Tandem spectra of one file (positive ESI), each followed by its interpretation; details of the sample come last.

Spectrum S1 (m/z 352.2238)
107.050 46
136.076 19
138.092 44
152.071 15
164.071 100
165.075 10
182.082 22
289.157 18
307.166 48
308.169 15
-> Mass differences fit C2H7N to 307.166. Ion formula probably C18H30N3O4+. tR 10.1 min.

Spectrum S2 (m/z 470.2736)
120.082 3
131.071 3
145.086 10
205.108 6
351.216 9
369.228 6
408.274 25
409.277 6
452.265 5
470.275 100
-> Mass differences fit H2O to 452.265. C22H41NNaO8+; most likely C22H41NO8 as [M+Na]+. No structure assigned. tR 10.1 min.

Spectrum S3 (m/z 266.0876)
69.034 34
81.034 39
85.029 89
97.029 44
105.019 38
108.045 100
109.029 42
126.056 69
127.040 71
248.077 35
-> Mass differences fit H2O to 248.077. Assigned ions: 108.045 C6H6NO+, 85.029 C4H5O2+. Ion formula probably C9H16NO8+. tR 10.1 min.

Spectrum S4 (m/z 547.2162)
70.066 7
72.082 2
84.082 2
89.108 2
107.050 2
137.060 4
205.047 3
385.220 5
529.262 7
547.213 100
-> Fragments with one fitting formula: 107.050 C7H7O+, 72.082 C4H10N+, 70.066 C4H8N+. Commonly read as 70.066 (proline immonium), though other structures fit. Formula: undetermined. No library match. tR 10.1 min.

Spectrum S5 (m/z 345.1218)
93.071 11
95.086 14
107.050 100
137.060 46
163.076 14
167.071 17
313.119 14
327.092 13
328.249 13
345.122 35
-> Fragments with one fitting formula: 167.071 C9H11O3+, 107.050 C7H7O+, 95.086 C7H11+. Ranked ion formulas (unconfirmed): C14H22N2O6P+ (score 0.30, explains 68%). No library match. tR 10.2 min.

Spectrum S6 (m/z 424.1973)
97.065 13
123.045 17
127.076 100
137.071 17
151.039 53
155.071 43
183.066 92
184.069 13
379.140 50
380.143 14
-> Mass differences fit C2H7N to 379.140. Fragments with one fitting formula: 155.071 C8H11O3+, 151.039 C8H7O3+, 127.076 C7H11O2+. Formula: undetermined. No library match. tR 10.2 min.

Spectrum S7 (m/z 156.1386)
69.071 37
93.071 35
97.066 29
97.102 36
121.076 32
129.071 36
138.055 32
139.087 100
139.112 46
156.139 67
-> Mass differences fit NH3 to 139.112, C3H9N to 97.066. The ion is C9H18NO+. tR 10.2 min.

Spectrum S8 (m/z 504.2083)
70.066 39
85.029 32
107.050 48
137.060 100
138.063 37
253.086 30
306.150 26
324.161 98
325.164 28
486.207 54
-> Fragments with one fitting formula: 107.050 C7H7O+, 85.029 C4H5O2+, 70.066 C4H8N+. Commonly read as 70.066 (proline immonium), though other structures fit. Formula: undetermined. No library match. tR 10.2 min.

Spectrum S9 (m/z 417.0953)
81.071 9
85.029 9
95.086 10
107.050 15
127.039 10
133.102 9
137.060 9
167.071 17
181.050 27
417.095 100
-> Fragments with one fitting formula: 127.039 C6H7O3+, 107.050 C7H7O+, 95.086 C7H11+. Formula: undetermined. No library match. tR 10.2 min.

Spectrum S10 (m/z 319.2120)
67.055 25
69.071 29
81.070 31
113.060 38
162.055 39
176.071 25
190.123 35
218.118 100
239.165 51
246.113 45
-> Fragments with one fitting formula: 113.060 C6H9O2+, 81.070 C6H9+, 69.071 C5H9+. Formula: undetermined. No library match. tR 10.2 min.

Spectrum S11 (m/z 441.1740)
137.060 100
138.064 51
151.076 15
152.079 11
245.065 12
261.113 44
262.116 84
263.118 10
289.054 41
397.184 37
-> Mass differences fit CO2 to 397.184. Formula: undetermined. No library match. tR 10.2 min.

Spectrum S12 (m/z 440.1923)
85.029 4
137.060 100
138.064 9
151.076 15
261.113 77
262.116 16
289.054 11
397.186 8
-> Fragments: 261.113 C15H17O4+, 151.076 C9H11O2+, 137.060 C8H9O2+, 85.029 C4H5O2+. [M+NH4]+ of C21H26O9; a weak lead is COc1cc(CCc2cc(O)cc(OC3OC(CO)C(O)C(O)C3O)c2)ccc1O or something close to it. Class: Stilbenes. tR 10.2 min.

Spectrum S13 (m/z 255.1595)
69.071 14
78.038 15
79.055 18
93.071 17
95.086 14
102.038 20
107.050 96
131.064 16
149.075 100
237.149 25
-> Mass differences fit H2O to 237.149. C14H23O4+; most likely C14H22O4 as [M+H]+. No structure assigned. tR 10.2 min.
Structure candidates for C14H22O4 [M+H]+, most likely first: CC(C)C1CCC(CO)=CC1C=C(CO)C(=O)O: 10%; merulin A, CC1(C)CCC(=O)C2(C)OOC3CC12CCC3O: 5%; Palitantin, CCCC=CC=CC1CC(O)C(O)C(=O)C1CO: 4%; something else: 81%

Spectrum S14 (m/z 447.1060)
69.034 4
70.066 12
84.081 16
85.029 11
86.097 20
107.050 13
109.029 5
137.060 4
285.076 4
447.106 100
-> Fragments with one fitting formula: 107.050 C7H7O+, 86.097 C5H12N+, 84.081 C5H10N+. Commonly read as 86.097 (leucine or isoleucine immonium), 84.081 (lysine or pipecolate immonium), though other structures fit. Formula: undetermined. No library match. tR 10.2 min.

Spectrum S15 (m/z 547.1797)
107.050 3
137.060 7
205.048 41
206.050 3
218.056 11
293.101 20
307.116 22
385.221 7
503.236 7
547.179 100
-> Fragment formulas: 307.116 C14H20NaO6+, 293.101 C13H18NaO6+, 205.048 C9H10NaO4+, 137.060 C8H9O2+. C25H32NaO12+; most likely C25H32O12 as [M+Na]+. No structure assigned. tR 10.2 min.

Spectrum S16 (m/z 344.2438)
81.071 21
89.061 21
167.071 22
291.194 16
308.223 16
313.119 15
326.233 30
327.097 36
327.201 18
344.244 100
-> Mass differences fit 2 H2O to 308.223. Assigned ions: 308.223 C18H30NO3+, 167.071 C9H11O3+, 81.071 C6H9+. C18H34NO5+; most likely C18H33NO5 as [M+H]+. No structure assigned. tR 10.2 min.

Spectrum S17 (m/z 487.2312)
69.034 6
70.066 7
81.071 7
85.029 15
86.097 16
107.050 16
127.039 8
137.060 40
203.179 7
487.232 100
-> Fragments with one fitting formula: 107.050 C7H7O+, 86.097 C5H12N+, 85.029 C4H5O2+. Commonly read as 86.097 (leucine or isoleucine immonium), though other structures fit. Formula: undetermined. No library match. tR 10.2 min.

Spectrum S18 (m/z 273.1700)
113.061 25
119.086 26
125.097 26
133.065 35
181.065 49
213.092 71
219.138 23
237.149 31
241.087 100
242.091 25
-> Mass differences fit 2 H2O to 237.149. C14H25O5+; most likely C14H24O5 as [M+H]+. No structure assigned. A better scan would help confirm this. tR 10.2 min.

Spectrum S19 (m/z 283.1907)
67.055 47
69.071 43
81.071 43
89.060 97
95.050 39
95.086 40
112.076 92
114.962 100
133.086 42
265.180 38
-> Peaks explained: 81.071 C6H9+, 69.071 C5H9+, 67.055 C5H7+. C16H27O4+; most likely C16H26O4 as [M+H]+. No structure assigned. tR 10.2 min.

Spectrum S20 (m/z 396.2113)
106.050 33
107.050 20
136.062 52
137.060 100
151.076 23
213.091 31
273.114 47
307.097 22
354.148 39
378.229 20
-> Fragments with one fitting formula: 136.062 C5H6N5+, 107.050 C7H7O+, 106.050 C3H8NO3+. Commonly read as 136.062 (protonated adenine), though other structures fit. Formula: undetermined. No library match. tR 10.2 min.

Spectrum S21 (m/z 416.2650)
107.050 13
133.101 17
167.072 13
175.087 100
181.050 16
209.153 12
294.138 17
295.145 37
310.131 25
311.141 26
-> Fragments with one fitting formula: 133.101 C10H13+, 107.050 C7H7O+. Formula: undetermined. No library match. tR 10.2 min.

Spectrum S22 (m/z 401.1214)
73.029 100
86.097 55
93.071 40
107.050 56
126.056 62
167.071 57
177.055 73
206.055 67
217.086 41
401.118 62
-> Fragments with one fitting formula: 126.056 C6H8NO2+, 107.050 C7H7O+, 86.097 C5H12N+. Commonly read as 86.097 (leucine or isoleucine immonium), though other structures fit. Formula: undetermined. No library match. tR 10.3 min.

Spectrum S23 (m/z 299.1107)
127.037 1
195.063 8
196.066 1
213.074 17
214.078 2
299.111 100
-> Assigned ions: 213.074 C8H14NaO5+, 195.063 C8H12NaO4+, 127.037 C4H8NaO3+. [M+Na]+ of C12H20O7, probably 3R-[3R-(3R-Hydroxybutyryloxy)-butyryloxy)buteric acid, CC(O)CC(=O)OC(C)CC(=O)OC(C)CC(=O)O. tR 10.3 min.
Structure candidates for C12H20O7 [M+Na]+, most likely first: 3R-[3R-(3R-Hydroxybutyryloxy)-butyryloxy)buteric acid, CC(O)CC(=O)OC(C)CC(=O)OC(C)CC(=O)O: 71%; something else: 29%

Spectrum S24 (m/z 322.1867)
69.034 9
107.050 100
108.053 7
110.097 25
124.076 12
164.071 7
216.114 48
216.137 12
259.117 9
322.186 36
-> Fragments with one fitting formula: 110.097 C7H12N+, 107.050 C7H7O+, 69.034 C4H5O+. Formula: undetermined. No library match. tR 10.3 min.

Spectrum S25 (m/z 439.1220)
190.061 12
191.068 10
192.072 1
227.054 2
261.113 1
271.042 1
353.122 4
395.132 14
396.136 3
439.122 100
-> Mass differences fit C3H2O3 to 353.122. C18H24NaO11+; most likely C18H24O11 as [M+Na]+. No structure assigned. tR 10.3 min.
Structure candidates for C18H24O11 [M+Na]+, most likely first: COc1cc(C)cc(OC)c1OC1OC(COC(=O)CC(=O)O)C(O)C(O)C1O (in silico): 15%; COc1cc(CCO)ccc1OC1OC(COC(=O)CC(=O)O)C(O)C(O)C1O (in silico): 3%; something else: 82%

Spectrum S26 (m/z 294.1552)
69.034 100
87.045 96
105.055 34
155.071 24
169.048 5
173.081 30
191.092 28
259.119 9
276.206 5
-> Peaks explained: 173.081 C8H13O4+, 105.055 C4H9O3+, 87.045 C4H7O2+, 69.034 C4H5O+. [M+NH4]+ of C12H20O7, probably 3R-[3R-(3R-Hydroxybutyryloxy)-butyryloxy)buteric acid, CC(O)CC(=O)OC(C)CC(=O)OC(C)CC(=O)O. tR 10.3 min.
Structure candidates for C12H20O7 [M+NH4]+, most likely first: 3R-[3R-(3R-Hydroxybutyryloxy)-butyryloxy)buteric acid, CC(O)CC(=O)OC(C)CC(=O)OC(C)CC(=O)O: 71%; 2-[3-(4-hydroxybutanoyloxy)butanoyloxy]butanoic acid, CCC(OC(=O)CC(C)OC(=O)CCCO)C(=O)O: 4%; something else: 25%

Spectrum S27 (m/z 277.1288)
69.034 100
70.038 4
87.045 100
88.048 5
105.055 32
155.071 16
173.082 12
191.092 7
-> [M+H]+ of C12H20O7, probably 3R-[3R-(3R-Hydroxybutyryloxy)-butyryloxy)buteric acid, CC(O)CC(=O)OC(C)CC(=O)OC(C)CC(=O)O. Class: Carboxylic acids and derivatives. tR 10.3 min.
Structure candidates for C12H20O7 [M+H]+, most likely first: 3R-[3R-(3R-Hydroxybutyryloxy)-butyryloxy)buteric acid, CC(O)CC(=O)OC(C)CC(=O)OC(C)CC(=O)O: 76%; something else: 24%

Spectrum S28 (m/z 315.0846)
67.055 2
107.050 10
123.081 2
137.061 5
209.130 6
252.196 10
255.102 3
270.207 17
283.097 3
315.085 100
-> The ion is C12H20KO7+. Another ion of the same compound would help confirm this. tR 10.3 min.

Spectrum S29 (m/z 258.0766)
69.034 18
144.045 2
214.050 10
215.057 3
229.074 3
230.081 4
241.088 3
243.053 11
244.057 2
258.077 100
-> Mass differences fit CO to 230.081. C14H12NO4+; most likely C14H11NO4 as [M+H]+. No structure assigned. tR 10.3 min.
Structure candidates for C14H11NO4 [M+H]+, most likely first: 2,3-dimethoxy-9H-carbazole-1,4-dione, COC1=C(OC)C(=O)c2c([nH]c3ccccc23)C1=O: 23%; 4-Demethoxymichigazone, COc1cc2nc3cc(CO)ccc3oc-2cc1=O: 10%; 7-hydroxy-3-methoxy-6-methyl-9H-carbazole-1,4-dione, COC1=CC(=O)c2[nH]c3cc(O)c(C)cc3c2C1=O: 3%; something else: 64%

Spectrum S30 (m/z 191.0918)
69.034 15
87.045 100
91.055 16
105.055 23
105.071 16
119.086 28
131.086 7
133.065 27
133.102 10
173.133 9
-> C8H15O5+; most likely C8H14O5 as [M+H]+. No structure assigned. tR 10.3 min.

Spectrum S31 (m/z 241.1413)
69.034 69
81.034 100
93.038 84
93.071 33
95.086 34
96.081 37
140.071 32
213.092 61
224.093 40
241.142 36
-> Ion formula probably C11H22NaO4+. tR 10.3 min.

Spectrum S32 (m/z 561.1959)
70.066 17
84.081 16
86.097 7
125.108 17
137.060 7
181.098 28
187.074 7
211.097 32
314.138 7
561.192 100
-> Fragments with one fitting formula: 125.108 C7H13N2+, 84.081 C5H10N+, 70.066 C4H8N+. Commonly read as 84.081 (lysine or pipecolate immonium), 70.066 (proline immonium), though other structures fit. Formula: undetermined. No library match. tR 10.3 min.

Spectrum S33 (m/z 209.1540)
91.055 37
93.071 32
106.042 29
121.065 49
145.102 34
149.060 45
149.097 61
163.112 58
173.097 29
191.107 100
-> Mass differences fit C2H6O to 163.112. The ion is C13H21O2+. tR 10.3 min.

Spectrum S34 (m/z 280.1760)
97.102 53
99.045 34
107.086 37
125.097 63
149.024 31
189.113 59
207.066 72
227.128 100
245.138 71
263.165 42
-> Mass differences fit C3H9NO2 to 189.113. Tentatively the lipid MG 9:1;O2 (C12H22O6, [M+NH4]+). tR 10.3 min.

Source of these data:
Organism: Cyrtopodium glutiniferum
Acquired on: Q Exactive Plus
Preparation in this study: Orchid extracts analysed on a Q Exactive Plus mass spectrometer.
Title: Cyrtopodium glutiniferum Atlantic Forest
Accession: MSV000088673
